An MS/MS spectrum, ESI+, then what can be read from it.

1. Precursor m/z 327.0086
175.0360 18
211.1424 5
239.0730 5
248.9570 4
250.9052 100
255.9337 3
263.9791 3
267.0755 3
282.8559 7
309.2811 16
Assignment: Ion formula probably C9H19Cl3O4P+. This scan alone may not settle the call. Some main peaks are unassigned, so the spectrum may be mixed. Observed at 85 s.

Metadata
Organism: Homo sapiens
Acquired on: LTQ Orbitrap Velos
Preparation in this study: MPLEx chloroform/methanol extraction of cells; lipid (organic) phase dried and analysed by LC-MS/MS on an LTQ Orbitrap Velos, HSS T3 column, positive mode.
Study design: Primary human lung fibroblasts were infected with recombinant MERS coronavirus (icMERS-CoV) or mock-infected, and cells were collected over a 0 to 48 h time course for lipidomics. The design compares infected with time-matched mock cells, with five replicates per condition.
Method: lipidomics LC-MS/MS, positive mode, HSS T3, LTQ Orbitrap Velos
Time: 12 h
Treatment: mock infection (no virus)
Material: primary lung fibroblasts
Dataset: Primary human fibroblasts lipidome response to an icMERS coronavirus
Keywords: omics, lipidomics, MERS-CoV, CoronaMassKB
